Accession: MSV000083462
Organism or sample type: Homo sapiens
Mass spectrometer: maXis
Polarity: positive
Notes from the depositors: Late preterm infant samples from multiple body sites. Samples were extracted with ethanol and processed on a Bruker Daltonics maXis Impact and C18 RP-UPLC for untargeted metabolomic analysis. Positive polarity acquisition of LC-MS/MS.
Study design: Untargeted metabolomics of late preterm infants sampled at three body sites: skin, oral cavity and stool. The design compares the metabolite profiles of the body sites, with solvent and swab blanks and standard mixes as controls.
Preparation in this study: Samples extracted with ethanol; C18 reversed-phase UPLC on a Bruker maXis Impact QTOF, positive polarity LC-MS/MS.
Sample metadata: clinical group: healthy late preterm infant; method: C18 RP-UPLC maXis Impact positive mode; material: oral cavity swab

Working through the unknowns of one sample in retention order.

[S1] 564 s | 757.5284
> m/z 757.5284 I 999 C42H75N2NaO6P+ (precursor)
> m/z 184.0754 I 59 C12H10NO+
> m/z 389.2534 I 53
> m/z 505.3416 I 47
> m/z 563.3817 I 46
> m/z 117.0913 I 44 C6H13O2+
> m/z 447.2982 I 41
> m/z 621.4227 I 32
> m/z 679.4656 I 27
> m/z 737.5087 I 27
> m/z 175.1351 I 27
> m/z 186.1272 I 21 C13H16N+
> m/z 233.1761 I 18
> m/z 622.4303 I 18
> m/z 99.0806 I 17 C6H11O+
> m/z 331.2122 I 16
> m/z 157.1047 I 15
> m/z 157.1225 I 15 C9H17O2+
> m/z 448.3035 I 14
> m/z 390.2592 I 13
> m/z 506.3416 I 13
> m/z 313.2017 I 13
> m/z 680.4648 I 12
> m/z 429.2871 I 12
> m/z 564.3819 I 11
> m/z 445.2386 I 11 C19H39N2NaO6P+
> m/z 215.1471 I 10
> m/z 255.1576 I 10
> m/z 503.3273 I 9
> m/z 115.0773 I 8
> m/z 81.0321 I 8
> m/z 754.5035 I 7
> m/z 738.5136 I 7
> m/z 619.4124 I 7
> m/z 487.3273 I 6
> m/z 371.2496 I 6
Result: Tentative composition C42H75N2NaO6P+. Another ion of the same compound would help confirm this.

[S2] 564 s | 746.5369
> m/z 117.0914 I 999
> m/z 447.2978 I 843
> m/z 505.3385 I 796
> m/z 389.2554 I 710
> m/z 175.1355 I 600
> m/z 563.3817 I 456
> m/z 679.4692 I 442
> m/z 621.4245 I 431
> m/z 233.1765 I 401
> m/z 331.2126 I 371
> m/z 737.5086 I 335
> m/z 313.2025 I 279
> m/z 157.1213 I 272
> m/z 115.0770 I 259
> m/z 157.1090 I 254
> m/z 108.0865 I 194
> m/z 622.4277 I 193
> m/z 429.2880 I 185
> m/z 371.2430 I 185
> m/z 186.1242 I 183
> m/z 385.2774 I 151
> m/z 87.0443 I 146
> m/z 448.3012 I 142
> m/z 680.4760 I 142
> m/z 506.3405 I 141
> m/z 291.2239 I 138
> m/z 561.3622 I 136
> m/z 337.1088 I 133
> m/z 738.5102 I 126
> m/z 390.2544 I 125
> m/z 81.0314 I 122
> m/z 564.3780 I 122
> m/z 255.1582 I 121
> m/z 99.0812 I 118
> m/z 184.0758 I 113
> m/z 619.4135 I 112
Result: By mass alone: 87.0443 C4H7O2+. Formula: undetermined. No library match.

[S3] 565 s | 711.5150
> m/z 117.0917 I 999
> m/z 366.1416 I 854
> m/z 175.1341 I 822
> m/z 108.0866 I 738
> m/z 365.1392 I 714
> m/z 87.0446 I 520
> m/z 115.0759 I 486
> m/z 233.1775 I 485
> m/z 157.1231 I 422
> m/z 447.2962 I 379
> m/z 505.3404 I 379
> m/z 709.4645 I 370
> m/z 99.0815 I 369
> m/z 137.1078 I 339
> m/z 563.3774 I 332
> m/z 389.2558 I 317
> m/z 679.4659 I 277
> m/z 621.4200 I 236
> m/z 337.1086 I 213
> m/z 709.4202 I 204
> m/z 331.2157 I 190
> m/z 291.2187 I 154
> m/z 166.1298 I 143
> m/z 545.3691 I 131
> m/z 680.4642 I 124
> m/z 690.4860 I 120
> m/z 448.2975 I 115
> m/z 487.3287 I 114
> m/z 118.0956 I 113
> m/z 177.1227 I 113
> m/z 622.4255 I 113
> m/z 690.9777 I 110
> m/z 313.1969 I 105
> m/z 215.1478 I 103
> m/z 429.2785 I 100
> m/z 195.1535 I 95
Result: Neutral losses: CH5N to 680.4642. By mass alone: 137.1078 C8H13N2+, 99.0815 C6H11O+, 87.0446 C4H7O2+. Formula: undetermined. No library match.

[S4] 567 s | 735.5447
> m/z 117.0915 I 999 C6H13O2+
> m/z 108.0866 I 976
> m/z 175.1353 I 770
> m/z 233.1777 I 522
> m/z 157.1232 I 483 C9H17O2+
> m/z 115.0762 I 477 C6H11O2+
> m/z 87.0447 I 451 C4H7O2+
> m/z 99.0805 I 356 C6H11O+
> m/z 137.1084 I 351
> m/z 291.2189 I 178
> m/z 337.1111 I 162
> m/z 166.1300 I 151
> m/z 309.2294 I 134
> m/z 184.0744 I 126
> m/z 367.2710 I 122
> m/z 234.1817 I 115
> m/z 251.1903 I 105
> m/z 101.0981 I 90
> m/z 425.3190 I 87
> m/z 97.0650 I 86 C6H9O+
> m/z 447.2962 I 83
> m/z 365.1393 I 82
> m/z 732.4594 I 79
> m/z 176.1333 I 74
> m/z 389.2521 I 67 C19H38N2O4P+
> m/z 81.0708 I 65 C6H9+
> m/z 186.1260 I 61 C13H16N+
> m/z 159.1385 I 60 C9H19O2+
> m/z 733.4745 I 60
> m/z 621.4156 I 59
> m/z 679.4667 I 57
> m/z 215.1628 I 55 C12H23O3+
> m/z 505.3344 I 53 C25H50N2O6P+
> m/z 310.2392 I 49
> m/z 79.0642 I 46
> m/z 244.1673 I 45 C16H22NO+
Result: Tentative composition C42H76N2O6P+. This scan alone may not settle the call.

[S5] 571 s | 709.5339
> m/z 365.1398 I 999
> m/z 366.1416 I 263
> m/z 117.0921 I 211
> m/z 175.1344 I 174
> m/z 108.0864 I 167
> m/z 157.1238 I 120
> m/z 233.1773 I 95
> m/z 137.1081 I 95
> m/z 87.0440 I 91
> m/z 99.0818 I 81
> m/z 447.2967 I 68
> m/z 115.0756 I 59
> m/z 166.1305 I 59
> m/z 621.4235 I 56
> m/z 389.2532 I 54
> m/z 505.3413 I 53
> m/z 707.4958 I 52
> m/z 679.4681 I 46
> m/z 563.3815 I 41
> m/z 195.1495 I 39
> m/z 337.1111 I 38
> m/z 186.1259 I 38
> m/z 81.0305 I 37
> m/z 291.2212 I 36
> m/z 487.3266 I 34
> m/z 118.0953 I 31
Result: By mass alone: 137.1081 C8H13N2+, 117.0921 C6H13O2+, 99.0818 C6H11O+, 87.0440 C4H7O2+. Formula: undetermined. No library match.

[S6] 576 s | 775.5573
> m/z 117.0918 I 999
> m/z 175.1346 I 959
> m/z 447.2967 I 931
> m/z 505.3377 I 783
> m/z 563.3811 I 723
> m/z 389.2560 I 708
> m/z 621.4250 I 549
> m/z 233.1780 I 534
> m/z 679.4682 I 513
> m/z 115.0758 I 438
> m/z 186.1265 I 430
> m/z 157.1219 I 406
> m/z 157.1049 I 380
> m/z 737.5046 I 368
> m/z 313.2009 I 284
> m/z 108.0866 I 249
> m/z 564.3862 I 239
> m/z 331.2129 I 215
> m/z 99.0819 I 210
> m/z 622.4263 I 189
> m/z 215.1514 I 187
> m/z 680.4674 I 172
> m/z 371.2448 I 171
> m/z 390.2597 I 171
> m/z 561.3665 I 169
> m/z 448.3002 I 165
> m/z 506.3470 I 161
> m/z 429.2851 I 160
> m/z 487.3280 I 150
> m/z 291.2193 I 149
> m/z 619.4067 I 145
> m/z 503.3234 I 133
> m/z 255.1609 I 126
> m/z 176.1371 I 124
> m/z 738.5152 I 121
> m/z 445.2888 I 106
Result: By mass alone: 99.0819 C6H11O+. Formula: undetermined. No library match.

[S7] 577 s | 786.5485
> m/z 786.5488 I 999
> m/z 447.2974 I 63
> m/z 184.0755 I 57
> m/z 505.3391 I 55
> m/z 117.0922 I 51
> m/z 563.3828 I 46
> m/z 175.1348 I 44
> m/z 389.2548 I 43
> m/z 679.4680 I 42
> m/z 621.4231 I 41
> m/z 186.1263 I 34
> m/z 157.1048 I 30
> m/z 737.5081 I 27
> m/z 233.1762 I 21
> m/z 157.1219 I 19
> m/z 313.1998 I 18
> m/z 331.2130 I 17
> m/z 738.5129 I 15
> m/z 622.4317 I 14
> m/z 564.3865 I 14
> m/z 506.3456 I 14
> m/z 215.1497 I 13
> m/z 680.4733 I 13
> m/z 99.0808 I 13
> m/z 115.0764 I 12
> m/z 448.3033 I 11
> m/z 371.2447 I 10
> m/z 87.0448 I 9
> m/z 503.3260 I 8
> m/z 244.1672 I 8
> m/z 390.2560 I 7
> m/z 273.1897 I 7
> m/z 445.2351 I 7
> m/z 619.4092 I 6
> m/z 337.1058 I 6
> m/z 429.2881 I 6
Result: By mass alone: 117.0922 C6H13O2+, 115.0764 C6H11O2+, 87.0448 C4H7O2+. Formula: undetermined. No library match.

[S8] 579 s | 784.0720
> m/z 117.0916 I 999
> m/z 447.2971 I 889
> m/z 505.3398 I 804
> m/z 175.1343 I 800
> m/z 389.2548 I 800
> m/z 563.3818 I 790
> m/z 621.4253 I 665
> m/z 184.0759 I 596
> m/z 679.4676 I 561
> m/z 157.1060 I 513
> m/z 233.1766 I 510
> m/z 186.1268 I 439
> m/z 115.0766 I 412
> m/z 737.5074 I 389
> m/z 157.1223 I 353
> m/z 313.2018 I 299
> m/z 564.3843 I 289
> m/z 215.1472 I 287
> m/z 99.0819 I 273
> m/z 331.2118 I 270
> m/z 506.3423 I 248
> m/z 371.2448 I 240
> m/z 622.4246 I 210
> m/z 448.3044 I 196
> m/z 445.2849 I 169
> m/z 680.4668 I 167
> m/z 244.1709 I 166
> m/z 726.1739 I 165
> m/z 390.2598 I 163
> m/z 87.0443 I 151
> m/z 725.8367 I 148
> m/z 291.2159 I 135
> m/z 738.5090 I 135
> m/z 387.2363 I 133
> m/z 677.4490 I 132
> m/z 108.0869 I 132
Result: By mass alone: 115.0766 C6H11O2+, 99.0819 C6H11O+, 87.0443 C4H7O2+. Formula: undetermined. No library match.
